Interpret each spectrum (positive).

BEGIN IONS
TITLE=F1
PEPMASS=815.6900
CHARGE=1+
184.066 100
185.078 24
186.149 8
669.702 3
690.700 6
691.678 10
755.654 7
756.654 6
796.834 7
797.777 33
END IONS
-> Best ion formula, uncertain: C47H94N2O6P+. What was isolated is the M+2 isotope of that ion. RT 23.1 min.

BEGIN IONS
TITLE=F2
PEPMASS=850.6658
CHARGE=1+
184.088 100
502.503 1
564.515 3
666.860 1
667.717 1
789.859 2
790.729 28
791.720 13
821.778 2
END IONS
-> Ion C50H93NO7P+, likely [M+H]+ of C50H92NO7P; structure open. This scan alone may not settle the call. RT 23.1 min.

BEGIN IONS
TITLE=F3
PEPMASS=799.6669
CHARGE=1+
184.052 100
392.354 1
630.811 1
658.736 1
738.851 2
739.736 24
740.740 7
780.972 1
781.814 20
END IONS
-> Ion C46H92N2O6P+, likely [M+H]+ of C46H91N2O6P; structure open. This scan alone may not settle the call. RT 23.1 min.

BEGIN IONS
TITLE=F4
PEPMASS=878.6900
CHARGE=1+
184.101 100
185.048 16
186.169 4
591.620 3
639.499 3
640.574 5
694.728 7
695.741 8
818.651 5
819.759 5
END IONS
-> Best ion formula, uncertain: C52H95NO7P+. What was isolated is the M+2 isotope of that ion. RT 23.2 min.

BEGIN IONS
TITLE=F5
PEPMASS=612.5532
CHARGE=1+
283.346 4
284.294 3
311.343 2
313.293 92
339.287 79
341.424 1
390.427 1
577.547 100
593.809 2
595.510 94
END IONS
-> Best ion formula, uncertain: C37H74NO5+. RT 23.3 min.

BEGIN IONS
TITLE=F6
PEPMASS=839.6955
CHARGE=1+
184.087 100 C13H12O+•
655.748 2
656.708 2
715.648 2
778.720 5
779.670 33
780.643 18
809.623 2
810.467 2
821.750 26
END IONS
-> Likely the lipid SM 44:3;O2 (C49H95N2O6P, [M+H]+). This scan alone may not settle the call. RT 23.4 min.

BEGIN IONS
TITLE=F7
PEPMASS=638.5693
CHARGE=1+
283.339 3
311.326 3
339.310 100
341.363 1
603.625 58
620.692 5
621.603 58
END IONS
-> Best ion formula, uncertain: C39H76NO5+. This scan alone may not settle the call. Much of the strong signal is not assigned to this ion. RT 23.4 min.

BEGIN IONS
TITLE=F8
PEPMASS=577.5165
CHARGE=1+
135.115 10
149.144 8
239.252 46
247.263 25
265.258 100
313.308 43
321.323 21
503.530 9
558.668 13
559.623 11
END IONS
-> Best ion formula, uncertain: C37H69O4+. RT 23.5 min.

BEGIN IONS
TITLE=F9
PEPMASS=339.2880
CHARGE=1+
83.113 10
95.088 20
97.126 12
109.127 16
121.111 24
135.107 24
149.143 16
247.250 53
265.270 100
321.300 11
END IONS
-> Best ion formula, uncertain: C21H39O3+. This scan alone may not settle the call. Much of the strong signal is not assigned to this ion. RT 23.5 min.

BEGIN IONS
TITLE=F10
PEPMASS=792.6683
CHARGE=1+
252.269 13 C17H34N+
264.268 100 C18H34N+
265.271 12
266.284 1
282.279 13 C18H36NO+
283.282 2
612.608 2
614.623 5 C42H80NO+
615.626 1
630.618 2
END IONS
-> Likely the lipid HexCer 42:2;O2 (C48H91NO8, [M+H-H2O]+). RT 23.5 min.

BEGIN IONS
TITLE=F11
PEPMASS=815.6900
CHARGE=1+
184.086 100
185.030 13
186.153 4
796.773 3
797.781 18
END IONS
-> Tentatively the lipid SM 42:2;O2 (C47H93N2O6P, [M+H]+). What was isolated is the M+2 isotope of that ion. RT 23.5 min.

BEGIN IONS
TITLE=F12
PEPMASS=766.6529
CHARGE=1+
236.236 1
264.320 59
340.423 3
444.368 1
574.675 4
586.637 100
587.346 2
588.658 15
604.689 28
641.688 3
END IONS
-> Ion C46H88NO7+, likely [M+H-H2O]+ of C46H89NO8; structure open. This scan alone may not settle the call. RT 23.6 min.

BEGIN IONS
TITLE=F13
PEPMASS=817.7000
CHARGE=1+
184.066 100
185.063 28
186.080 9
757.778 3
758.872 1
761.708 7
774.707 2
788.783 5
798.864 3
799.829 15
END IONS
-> Best ion formula, uncertain: C47H96N2O6P+. What was isolated is the M+2 isotope of that ion. RT 23.6 min.

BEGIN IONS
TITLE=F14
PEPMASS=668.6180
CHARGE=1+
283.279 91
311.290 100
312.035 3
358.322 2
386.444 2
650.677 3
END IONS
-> Ion formula C41H82NO5+; adduct and structure open. This scan alone may not settle the call. Much of the strong signal is not assigned to this ion. RT 23.7 min.

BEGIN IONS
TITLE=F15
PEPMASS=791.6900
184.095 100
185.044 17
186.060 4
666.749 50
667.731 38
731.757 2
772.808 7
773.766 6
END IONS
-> Best ion formula, uncertain: C45H94N2O6P+. What was isolated is the M+2 isotope of that ion. RT 23.7 min.

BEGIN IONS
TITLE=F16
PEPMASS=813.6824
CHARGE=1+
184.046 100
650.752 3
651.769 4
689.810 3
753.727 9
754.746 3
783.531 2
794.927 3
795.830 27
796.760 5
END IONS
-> Best ion formula, uncertain: C47H94N2O6P+. This scan alone may not settle the call. Much of the strong signal is not assigned to this ion. RT 23.9 min.

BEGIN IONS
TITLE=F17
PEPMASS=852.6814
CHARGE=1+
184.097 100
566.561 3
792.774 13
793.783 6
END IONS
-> Best ion formula, uncertain: C50H95NO7P+. This scan alone may not settle the call. RT 24.0 min.

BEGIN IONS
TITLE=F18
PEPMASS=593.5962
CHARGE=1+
281.339 2
310.307 60
327.372 100 C21H47N2+
574.933 3
575.696 35
END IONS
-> Tentatively CCCCCCCCCCCCCCCCCC(=O)NCCNC(=O)CCCCCCCCCCCCCCCCC or a related isomer (C38H76N2O2, [M+H]+). Class: Fatty Acyls. RT 24.0 min.
Structure candidates for C38H76N2O2 [M+H]+, most likely first: CCCCCCCCCCCCCCCCCC(=O)NCCNC(=O)CCCCCCCCCCCCCCCCC (0.52); CC(C)CCCCCCCCCCCCCCC(=O)NCCNC(=O)CCCCCCCCCCCCCCC(C)C (0.12); something else (0.36)

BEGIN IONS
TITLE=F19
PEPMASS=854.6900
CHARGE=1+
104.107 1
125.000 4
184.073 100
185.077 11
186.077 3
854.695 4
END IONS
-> Likely the lipid PC O-42:4 (C50H94NO7P, [M+H]+). What was isolated is the M+2 isotope of that ion. RT 24.0 min.

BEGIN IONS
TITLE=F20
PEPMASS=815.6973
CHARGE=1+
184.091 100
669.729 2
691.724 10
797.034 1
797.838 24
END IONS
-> Best ion formula, uncertain: C47H96N2O6P+. Much of the strong signal is not assigned to this ion. RT 24.0 min.

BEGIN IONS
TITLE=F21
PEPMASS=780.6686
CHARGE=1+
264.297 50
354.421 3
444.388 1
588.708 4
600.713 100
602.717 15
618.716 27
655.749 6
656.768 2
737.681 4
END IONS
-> Ion formula C47H90NO7+; adduct and structure open. This scan alone may not settle the call. Much of the strong signal is not assigned to this ion. RT 24.1 min.

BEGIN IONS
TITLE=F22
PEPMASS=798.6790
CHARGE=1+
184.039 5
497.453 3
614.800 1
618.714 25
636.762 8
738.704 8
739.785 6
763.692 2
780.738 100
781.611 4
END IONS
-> Best ion formula, uncertain: C47H92NO8+. This scan alone may not settle the call. Much of the strong signal is not assigned to this ion. RT 24.1 min.

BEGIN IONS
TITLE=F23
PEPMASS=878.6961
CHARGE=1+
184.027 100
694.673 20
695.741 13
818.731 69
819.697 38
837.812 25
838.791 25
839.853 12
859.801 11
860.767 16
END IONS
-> Best ion formula, uncertain: C52H97NO7P+. RT 24.2 min.

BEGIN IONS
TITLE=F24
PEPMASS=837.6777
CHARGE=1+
146.982 11 C2H5NaO4P+
614.622 2
632.634 3
654.615 100
655.625 3
778.607 44 C44H86NNaO6P+ loss of C3H9N
779.615 2
837.681 4 C47H95N2NaO6P+ (precursor)
END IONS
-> Likely the lipid SM 42:1;O2 (C47H95N2O6P, [M+Na]+). RT 24.3 min.

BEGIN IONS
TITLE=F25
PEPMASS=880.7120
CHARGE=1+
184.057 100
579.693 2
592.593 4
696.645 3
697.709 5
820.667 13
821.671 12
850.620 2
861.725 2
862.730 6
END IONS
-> Best ion formula, uncertain: C52H99NO7P+. This scan alone may not settle the call. RT 24.3 min.

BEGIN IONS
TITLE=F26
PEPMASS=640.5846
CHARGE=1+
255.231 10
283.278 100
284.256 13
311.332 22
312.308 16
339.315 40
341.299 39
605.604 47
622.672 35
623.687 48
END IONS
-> Ion formula C39H78NO5+; adduct and structure open. Much of the strong signal is not assigned to this ion. RT 24.3 min.

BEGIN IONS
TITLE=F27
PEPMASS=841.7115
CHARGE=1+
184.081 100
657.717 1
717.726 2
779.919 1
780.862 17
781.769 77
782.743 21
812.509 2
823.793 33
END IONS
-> Best ion formula, uncertain: C49H98N2O6P+. This scan alone may not settle the call. RT 24.4 min.

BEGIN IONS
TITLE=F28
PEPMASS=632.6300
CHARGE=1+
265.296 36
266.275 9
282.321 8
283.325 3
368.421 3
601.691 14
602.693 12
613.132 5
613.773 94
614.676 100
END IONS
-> Reads as inorganic or metal-containing ion. RT 24.5 min.

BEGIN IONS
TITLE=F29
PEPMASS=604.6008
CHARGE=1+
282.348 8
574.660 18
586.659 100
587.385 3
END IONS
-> Best ion formula, uncertain: C40H78NO2+. This scan alone may not settle the call. Much of the strong signal is not assigned to this ion. RT 24.5 min.

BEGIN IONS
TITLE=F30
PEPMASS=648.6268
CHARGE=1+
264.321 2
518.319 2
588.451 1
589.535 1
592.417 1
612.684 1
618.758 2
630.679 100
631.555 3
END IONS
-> Ion formula C42H82NO3+; adduct and structure open. This scan alone may not settle the call. Much of the strong signal is not assigned to this ion. RT 24.5 min.

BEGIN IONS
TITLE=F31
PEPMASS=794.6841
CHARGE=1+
264.261 52
368.402 3
602.676 4
614.660 100 C43H84N+
616.702 15
632.684 27
669.711 13
670.703 5
776.730 2
794.678 8 C48H92NO7+ (precursor)
END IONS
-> Ion C48H92NO7+, likely [M+H-H2O]+ of C48H93NO8; structure open. This scan alone may not settle the call. RT 24.6 min.

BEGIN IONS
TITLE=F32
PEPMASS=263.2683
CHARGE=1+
104.992 14
132.138 100 C7H18NO+
END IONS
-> Best ion formula, uncertain: C14H35N2O2+. RT 24.6 min.

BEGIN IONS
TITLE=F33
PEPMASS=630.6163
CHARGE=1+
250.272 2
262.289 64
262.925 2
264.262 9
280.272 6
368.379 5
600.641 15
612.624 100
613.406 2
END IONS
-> Best ion formula, uncertain: C42H80NO2+. Another ion of the same compound would help confirm this. Much of the strong signal is not assigned to this ion. RT 24.7 min.

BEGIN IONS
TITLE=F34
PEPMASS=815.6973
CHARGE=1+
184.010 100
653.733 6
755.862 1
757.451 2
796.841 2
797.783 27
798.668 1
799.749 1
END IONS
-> Best ion formula, uncertain: C47H96N2O6P+. RT 24.7 min.

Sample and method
MS platform: LTQ Velos ETD
Method: LC-MS/MS lipidomics, positive mode
Run type: pooled QC
Title: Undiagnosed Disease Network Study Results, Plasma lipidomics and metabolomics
